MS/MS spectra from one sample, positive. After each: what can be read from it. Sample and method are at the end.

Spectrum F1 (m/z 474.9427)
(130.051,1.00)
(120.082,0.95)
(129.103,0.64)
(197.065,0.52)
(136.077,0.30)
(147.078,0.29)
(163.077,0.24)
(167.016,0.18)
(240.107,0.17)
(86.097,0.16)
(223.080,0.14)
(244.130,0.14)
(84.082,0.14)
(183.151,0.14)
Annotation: By mass alone: 130.051 C5H8NO3+, 86.097 C5H12N+, 84.082 C5H10N+. Often a marker: 86.097 (leucine or isoleucine immonium); isomers are possible. Eluted at 3.5 min.

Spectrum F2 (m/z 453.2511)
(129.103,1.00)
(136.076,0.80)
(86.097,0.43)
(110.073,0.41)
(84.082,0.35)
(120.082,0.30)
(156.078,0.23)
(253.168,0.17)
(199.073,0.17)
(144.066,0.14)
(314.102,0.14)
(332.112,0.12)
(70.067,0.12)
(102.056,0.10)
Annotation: By mass alone: 144.066 C6H10NO3+, 102.056 C4H8NO2+, 86.097 C5H12N+, 84.082 C5H10N+, 70.067 C4H8N+. Often a marker: 86.097 (leucine or isoleucine immonium), 84.082 (lysine or pipecolate immonium); isomers are possible. Eluted at 3.6 min.

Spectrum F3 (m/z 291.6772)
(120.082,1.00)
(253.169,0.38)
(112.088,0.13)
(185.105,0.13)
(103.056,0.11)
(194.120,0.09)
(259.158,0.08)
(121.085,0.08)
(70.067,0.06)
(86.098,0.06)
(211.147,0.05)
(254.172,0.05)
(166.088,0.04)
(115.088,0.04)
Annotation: By mass alone: 86.098 C5H12N+, 70.067 C4H8N+. Eluted at 3.6 min.

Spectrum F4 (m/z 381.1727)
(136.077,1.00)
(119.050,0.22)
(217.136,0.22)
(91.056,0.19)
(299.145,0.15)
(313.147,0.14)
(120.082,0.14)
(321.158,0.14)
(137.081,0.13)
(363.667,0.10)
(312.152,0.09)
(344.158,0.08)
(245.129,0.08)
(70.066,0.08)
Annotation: By mass alone: 136.077 C8H10NO+, 91.056 C7H7+, 70.066 C4H8N+. Often a marker: 136.077 (tyrosine immonium), 91.056 (benzyl or tropylium); isomers are possible. Eluted at 3.6 min.

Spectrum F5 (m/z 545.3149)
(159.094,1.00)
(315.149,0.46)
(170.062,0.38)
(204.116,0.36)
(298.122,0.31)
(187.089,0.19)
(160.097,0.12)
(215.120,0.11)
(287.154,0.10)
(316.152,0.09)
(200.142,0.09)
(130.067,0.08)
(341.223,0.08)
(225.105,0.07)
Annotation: Ion C27H41N6O6+, likely [M+H]+ of C27H40N6O6; structure open. A better scan would help confirm this. (p = 0.79). Eluted at 3.7 min.
Ranked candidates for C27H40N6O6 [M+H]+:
  CC(C)CC(NC(=O)C(NC(=O)C(CCC(N)=O)NC(=O)C(N)Cc1c[nH]c2ccccc12)C(C)C)C(=O)O (in silico), p=9%
  CCC(C)C(NC(=O)C(NC(=O)C(CCC(N)=O)NC(=O)C(N)Cc1c[nH]c2ccccc12)C(C)C)C(=O)O (in silico), p=5%
  none of these, p=86%
Peaks:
  130.067: C9H8N+
  159.094: C10H11N2+
  170.062: C11H8NO+
  187.089: C11H11N2O+
  215.120: C13H15N2O+
  225.105: C14H13N2O+
  315.149: C16H19N4O3+

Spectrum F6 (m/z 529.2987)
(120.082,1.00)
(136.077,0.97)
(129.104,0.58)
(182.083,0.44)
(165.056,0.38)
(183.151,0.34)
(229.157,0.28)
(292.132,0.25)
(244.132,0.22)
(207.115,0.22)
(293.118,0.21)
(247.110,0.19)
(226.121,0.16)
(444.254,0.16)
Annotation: Best ion formula, uncertain: C26H45N2O7S+. This spectrum alone may not be enough to confirm it. (p = 0.54). Eluted at 3.7 min.
Peaks:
  136.077: C8H10NO+
  165.056: C9H9O3+
  182.083: C9H12NO3+
  183.151: C10H19N2O+
  207.115: C11H15N2O2+
  229.157: C11H21N2O3+
  293.118: C11H21N2O5S+

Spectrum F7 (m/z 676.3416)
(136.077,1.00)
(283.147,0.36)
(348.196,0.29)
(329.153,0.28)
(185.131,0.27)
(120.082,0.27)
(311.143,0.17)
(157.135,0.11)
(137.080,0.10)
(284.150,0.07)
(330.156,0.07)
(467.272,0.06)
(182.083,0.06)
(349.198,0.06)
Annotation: Best ion formula, uncertain: C34H47N5NaO8+. This ion alone may not settle the call. (p = 0.64). Eluted at 3.7 min.
Peaks:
  136.077: C8H10NO+
  157.135: C8H17N2O+
  182.083: C9H12NO3+

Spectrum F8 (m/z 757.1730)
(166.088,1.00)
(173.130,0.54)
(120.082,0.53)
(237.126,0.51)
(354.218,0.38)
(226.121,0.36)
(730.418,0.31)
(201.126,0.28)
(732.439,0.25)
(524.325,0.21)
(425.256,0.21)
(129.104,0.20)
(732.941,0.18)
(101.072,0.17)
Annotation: By mass alone: 101.072 C4H9N2O+. Eluted at 3.7 min.

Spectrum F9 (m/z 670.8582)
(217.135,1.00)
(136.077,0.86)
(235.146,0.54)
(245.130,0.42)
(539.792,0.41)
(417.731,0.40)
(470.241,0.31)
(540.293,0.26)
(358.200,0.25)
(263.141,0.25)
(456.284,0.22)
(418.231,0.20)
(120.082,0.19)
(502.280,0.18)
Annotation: Unassigned. Eluted at 3.7 min.

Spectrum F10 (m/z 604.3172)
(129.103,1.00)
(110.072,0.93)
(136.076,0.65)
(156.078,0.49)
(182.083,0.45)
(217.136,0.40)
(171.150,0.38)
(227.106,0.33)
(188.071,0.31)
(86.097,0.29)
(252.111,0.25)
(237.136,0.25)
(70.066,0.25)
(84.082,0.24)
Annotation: By mass alone: 86.097 C5H12N+, 84.082 C5H10N+, 70.066 C4H8N+. Often a marker: 86.097 (leucine or isoleucine immonium), 84.082 (lysine or pipecolate immonium), 70.066 (proline immonium); isomers are possible. Eluted at 3.7 min.

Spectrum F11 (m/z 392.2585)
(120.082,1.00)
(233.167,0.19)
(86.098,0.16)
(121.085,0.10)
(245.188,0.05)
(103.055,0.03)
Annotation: Tentatively Phe-Ile-Leu, CCC(C)C(NC(=O)C(N)Cc1ccccc1)C(=O)NC(CC(C)C)C(=O)O or a related isomer (C21H33N3O4, [M+H]+). Class: Polypeptides. (p = 0.52). Eluted at 3.8 min.
Peaks:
  86.098: C5H12N+
  233.167: C14H21N2O+
  245.188: C12H25N2O3+

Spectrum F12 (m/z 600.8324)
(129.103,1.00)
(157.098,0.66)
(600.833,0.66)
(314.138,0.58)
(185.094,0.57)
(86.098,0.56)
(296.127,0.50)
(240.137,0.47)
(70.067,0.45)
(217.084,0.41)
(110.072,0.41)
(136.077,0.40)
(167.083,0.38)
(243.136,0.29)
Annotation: By mass alone: 86.098 C5H12N+, 70.067 C4H8N+. Often a marker: 86.098 (leucine or isoleucine immonium), 70.067 (proline immonium); isomers are possible. Eluted at 3.8 min.

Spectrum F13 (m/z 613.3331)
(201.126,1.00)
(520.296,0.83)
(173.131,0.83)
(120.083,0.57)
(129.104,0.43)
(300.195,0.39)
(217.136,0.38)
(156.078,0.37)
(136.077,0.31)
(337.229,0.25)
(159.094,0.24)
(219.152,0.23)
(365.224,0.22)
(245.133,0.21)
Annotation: No confident match or formula. Eluted at 3.8 min.

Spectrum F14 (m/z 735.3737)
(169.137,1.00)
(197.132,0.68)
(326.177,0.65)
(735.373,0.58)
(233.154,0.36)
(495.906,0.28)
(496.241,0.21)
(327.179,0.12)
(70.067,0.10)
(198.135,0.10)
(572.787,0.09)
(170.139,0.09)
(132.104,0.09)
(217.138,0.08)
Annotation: Best ion formula, uncertain: C35H55N6O9S+. (p = 0.60). Eluted at 3.9 min.
Peaks:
  132.104: C6H14NO2+
  197.132: C15H17+
  217.138: C10H21N2OS+
  735.373: precursor

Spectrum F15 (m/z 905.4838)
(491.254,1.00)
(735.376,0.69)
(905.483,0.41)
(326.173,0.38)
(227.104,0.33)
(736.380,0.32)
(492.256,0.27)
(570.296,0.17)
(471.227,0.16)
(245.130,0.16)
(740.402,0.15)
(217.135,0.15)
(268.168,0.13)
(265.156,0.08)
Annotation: [M+H]+ of C46H64N8O11; probably CC(NC(=O)C(N)C(C)C)C(=O)N1CCCC1C(=O)NC(Cc1ccccc1)C(=O)N1CCCC1C(=O)NC(CCC(=O)O)C(=O)NC(C(=O)NC(Cc1ccccc1)C(=O)O)C(C)C or a near isomer. Class: Carboxylic acids and derivatives. (p = 0.78). Eluted at 4.1 min.
Ranked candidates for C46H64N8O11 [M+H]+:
  CC(NC(=O)C(N)C(C)C)C(=O)N1CCCC1C(=O)NC(Cc1ccccc1)C(=O)N1CCCC1C(=O)NC(CCC(=O)O)C(=O)NC(C(=O)NC(Cc1ccccc1)C(=O)O)C(C)C, p=78%
  none of these, p=22%
Peaks:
  217.135: C13H17N2O+
  245.130: C14H17N2O2+
  265.156: C14H21N2O3+
  268.168: C13H22N3O3+
  905.483: precursor

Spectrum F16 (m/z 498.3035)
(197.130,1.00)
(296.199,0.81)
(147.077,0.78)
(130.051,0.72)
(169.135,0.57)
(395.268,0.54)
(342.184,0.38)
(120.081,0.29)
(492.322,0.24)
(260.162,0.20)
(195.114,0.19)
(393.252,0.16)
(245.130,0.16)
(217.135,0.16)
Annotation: By mass alone: 130.051 C5H8NO3+. Eluted at 4.2 min.

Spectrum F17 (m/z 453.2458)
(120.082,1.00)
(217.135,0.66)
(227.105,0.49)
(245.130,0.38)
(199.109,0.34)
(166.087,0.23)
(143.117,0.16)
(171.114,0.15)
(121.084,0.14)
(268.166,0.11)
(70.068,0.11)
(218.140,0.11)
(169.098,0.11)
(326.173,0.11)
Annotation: Unassigned. Eluted at 4.2 min.

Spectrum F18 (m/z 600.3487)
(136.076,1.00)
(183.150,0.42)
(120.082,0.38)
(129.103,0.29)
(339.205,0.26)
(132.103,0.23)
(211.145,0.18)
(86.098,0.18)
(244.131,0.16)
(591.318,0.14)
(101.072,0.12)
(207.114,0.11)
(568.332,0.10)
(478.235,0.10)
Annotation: By mass alone: 101.072 C4H9N2O+, 86.098 C5H12N+. Often a marker: 86.098 (leucine or isoleucine immonium); isomers are possible. Eluted at 4.2 min.

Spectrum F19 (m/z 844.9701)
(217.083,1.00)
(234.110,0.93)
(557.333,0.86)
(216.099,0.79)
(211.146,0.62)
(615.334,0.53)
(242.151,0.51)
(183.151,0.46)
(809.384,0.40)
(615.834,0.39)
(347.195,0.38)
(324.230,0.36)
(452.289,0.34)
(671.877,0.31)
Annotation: No confident match or formula. Eluted at 4.3 min.

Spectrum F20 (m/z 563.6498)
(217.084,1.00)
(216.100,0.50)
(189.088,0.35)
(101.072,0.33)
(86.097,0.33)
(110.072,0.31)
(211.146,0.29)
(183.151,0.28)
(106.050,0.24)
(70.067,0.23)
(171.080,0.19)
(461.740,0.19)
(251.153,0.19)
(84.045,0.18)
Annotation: By mass alone: 106.050 C3H8NO3+, 101.072 C4H9N2O+, 86.097 C5H12N+, 84.045 C4H6NO+. Often a marker: 86.097 (leucine or isoleucine immonium), 84.045 (glutamate or glutamine fragment); isomers are possible. Eluted at 4.3 min.

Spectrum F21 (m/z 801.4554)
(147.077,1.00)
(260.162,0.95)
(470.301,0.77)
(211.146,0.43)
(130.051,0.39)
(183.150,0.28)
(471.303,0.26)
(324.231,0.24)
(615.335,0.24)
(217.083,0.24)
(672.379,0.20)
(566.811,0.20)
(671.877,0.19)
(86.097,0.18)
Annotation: By mass alone: 86.097 C5H12N+. Often a marker: 86.097 (leucine or isoleucine immonium); isomers are possible. Eluted at 4.4 min.

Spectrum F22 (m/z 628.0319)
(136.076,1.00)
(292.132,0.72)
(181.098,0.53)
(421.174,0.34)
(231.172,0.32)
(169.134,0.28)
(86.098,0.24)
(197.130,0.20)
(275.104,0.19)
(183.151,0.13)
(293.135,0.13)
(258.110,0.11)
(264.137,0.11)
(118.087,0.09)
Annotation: By mass alone: 118.087 C5H12NO2+, 86.098 C5H12N+. Often a marker: 86.098 (leucine or isoleucine immonium); isomers are possible. Eluted at 4.4 min.

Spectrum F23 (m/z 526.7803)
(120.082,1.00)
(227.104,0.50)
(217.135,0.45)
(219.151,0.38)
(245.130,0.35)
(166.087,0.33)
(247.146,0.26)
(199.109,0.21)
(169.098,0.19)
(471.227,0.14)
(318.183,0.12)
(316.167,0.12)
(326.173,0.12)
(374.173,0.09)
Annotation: No confident match or formula. Eluted at 4.5 min.

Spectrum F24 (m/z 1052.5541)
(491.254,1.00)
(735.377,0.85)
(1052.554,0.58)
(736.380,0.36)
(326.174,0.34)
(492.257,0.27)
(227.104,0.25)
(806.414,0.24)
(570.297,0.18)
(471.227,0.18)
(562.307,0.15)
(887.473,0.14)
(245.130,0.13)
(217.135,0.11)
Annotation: Tentatively CC(NC(=O)C(NC(=O)C(N)Cc1ccccc1)C(C)C)C(=O)N1CCCC1C(=O)NC(Cc1ccccc1)C(=O)N1CCCC1C(=O)NC(CCC(=O)O)C(=O)NC(C(=O)NC(Cc1ccccc1)C(=O)O)C(C)C or a related isomer (C55H73N9O12, [M+H]+). Class: Carboxylic acids and derivatives. (p = 0.67). Eluted at 4.5 min.
Ranked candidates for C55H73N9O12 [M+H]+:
  CC(NC(=O)C(NC(=O)C(N)Cc1ccccc1)C(C)C)C(=O)N1CCCC1C(=O)NC(Cc1ccccc1)C(=O)N1CCCC1C(=O)NC(CCC(=O)O)C(=O)NC(C(=O)NC(Cc1ccccc1)C(=O)O)C(C)C, p=67%
  none of these, p=33%
Peaks:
  217.135: C13H17N2O+
  245.130: C14H17N2O2+
  1052.554: precursor

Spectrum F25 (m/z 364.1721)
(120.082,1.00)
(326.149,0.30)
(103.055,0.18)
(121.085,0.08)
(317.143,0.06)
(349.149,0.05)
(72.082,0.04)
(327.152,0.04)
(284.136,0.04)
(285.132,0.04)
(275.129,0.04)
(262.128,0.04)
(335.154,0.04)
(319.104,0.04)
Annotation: By mass alone: 103.055 C8H7+. Eluted at 4.5 min.

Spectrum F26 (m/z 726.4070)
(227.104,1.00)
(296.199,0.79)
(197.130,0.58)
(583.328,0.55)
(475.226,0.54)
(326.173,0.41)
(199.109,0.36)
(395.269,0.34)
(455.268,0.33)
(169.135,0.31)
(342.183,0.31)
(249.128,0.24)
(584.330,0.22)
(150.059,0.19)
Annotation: Unassigned. Eluted at 4.5 min.

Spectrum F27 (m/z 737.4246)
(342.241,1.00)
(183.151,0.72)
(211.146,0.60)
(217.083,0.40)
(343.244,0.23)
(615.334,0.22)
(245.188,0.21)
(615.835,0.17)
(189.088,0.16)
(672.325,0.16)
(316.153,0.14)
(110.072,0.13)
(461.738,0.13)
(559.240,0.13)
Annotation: No annotation. Eluted at 4.5 min.

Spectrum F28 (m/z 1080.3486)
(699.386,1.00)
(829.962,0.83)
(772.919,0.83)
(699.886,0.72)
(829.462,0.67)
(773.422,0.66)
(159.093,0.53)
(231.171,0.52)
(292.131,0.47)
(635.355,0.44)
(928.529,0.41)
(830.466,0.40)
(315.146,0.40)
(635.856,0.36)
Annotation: No annotation. Eluted at 4.5 min.

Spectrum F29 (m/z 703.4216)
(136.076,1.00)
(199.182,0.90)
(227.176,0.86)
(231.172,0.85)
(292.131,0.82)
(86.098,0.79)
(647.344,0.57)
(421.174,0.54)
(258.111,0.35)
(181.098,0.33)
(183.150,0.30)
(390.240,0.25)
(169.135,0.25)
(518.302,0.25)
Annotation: By mass alone: 86.098 C5H12N+. Often a marker: 86.098 (leucine or isoleucine immonium); isomers are possible. Eluted at 4.6 min.

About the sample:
Source: Mus musculus
MS platform: impact
Study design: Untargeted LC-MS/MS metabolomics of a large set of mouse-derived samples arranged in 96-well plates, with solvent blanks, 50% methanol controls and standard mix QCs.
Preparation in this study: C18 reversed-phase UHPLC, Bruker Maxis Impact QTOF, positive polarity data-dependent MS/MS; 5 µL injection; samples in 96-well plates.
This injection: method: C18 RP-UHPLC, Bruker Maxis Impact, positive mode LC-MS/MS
Tags: GNPS, Metabolomics, mus musculus
